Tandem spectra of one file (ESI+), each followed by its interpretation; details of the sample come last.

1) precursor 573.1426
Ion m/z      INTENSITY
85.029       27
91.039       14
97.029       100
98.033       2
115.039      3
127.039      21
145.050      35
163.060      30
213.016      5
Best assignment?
Low-mass fragments fit 127.039 C6H7O3+, 97.029 C5H5O2+, 91.039 C3H7O3+, 85.029 C4H5O2+. Formula: undetermined. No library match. Observed at 43 s.

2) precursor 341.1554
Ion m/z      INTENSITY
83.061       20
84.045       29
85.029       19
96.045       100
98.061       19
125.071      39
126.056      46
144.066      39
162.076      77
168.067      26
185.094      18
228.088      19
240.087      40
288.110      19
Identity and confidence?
Likely Glycan Chitobiose, NC1C(OC2C(CO)OC(O)C(N)C2O)OC(CO)C(O)C1O or a close isomer (C12H24N2O9, [M+H]+). (p = 0.86). Observed at 36 s.
Structure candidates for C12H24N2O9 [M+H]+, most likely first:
Glycan Chitobiose, NC1C(OC2C(CO)OC(O)C(N)C2O)OC(CO)C(O)C1O, p=0.48
lactosediamine, NC(C=O)C(O)C(OC1OC(CO)C(O)C(O)C1N)C(O)CO, p=0.13
NC1C(O)C(O)C(CO)OC1C1(O)OC(CO)C(O)C(O)C1N, p=0.07
beta-GlcpN-(1->3)-GlcpN, NC1C(OC2C(N)C(O)OC(CO)C2O)OC(CO)C(O)C1O, p=0.04
not listed, p=0.28
Peak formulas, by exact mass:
240.087 = C11H14NO5+ (loss of CH11NO4)
228.088 = C10H14NO5+ (loss of C2H11NO4)
185.094 = C8H13N2O3+ (loss of C4H12O6)
168.067 = C8H10NO3+ (loss of C4H15NO6)
162.076 = C6H12NO4+ (loss of C6H13NO5)
144.066 = C6H10NO3+ (loss of C6H15NO6)
126.056 = C6H8NO2+
125.071 = C6H9N2O+
98.061 = C5H8NO+
96.045 = C5H6NO+
85.029 = C4H5O2+
84.045 = C4H6NO+
83.061 = C4H7N2+

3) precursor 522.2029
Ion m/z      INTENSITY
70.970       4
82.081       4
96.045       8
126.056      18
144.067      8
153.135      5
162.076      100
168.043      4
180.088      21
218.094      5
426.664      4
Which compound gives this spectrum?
Low-mass fragments fit 144.067 C6H10NO3+, 126.056 C6H8NO2+, 96.045 C5H6NO+. Formula: undetermined. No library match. Observed at 42 s.

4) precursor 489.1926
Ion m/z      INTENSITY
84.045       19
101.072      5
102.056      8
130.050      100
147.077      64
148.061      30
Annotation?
Low-mass fragments fit 147.077 C5H11N2O3+, 130.050 C5H8NO3+, 102.056 C4H8NO2+, 101.072 C4H9N2O+, 84.045 C4H6NO+. Formula: undetermined. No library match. Observed at 42 s.

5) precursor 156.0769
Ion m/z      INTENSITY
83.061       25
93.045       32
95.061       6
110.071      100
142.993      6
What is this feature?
[M+H]+ of C6H9N3O2; best candidate, uncertain: histidine, NC(Cc1c[nH]cn1)C(=O)O. (p = 0.64). Observed at 39 s.
Structure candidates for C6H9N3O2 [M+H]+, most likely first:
histidine, NC(Cc1c[nH]cn1)C(=O)O, p=0.64
not listed, p=0.36
Peak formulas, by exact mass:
110.071 = C5H8N3+ (loss of CH2O2)
95.061 = C5H7N2+ (loss of CH3NO2)
93.045 = C5H5N2+ (loss of CH5NO2)
83.061 = C4H7N2+ (loss of C2H3NO2)

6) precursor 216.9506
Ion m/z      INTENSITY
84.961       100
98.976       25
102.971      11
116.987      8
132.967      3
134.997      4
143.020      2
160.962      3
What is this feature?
Likely inorganic or metal-containing ion. (p = 0.80). Observed at 31 s.

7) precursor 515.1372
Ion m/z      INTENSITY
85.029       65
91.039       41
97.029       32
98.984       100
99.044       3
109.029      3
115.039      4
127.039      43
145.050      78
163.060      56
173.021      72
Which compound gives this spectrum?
Low-mass fragments fit 127.039 C6H7O3+, 97.029 C5H5O2+, 91.039 C3H7O3+, 85.029 C4H5O2+. Formula: undetermined. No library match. Observed at 43 s.

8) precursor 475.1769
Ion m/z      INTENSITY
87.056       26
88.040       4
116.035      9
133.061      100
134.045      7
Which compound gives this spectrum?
Low-mass fragments fit 116.035 C4H6NO3+, 87.056 C3H7N2O+. Ranked ion formulas (unconfirmed): C16H31N2O14+ (score 0.46, explains 95%). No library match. Observed at 42 s.

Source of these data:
Mass spectrometer: Thermo Fusion
Run type: standard
Material: metabolite standards
Project: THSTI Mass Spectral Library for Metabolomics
Keywords: metabolomics, standards
MassIVE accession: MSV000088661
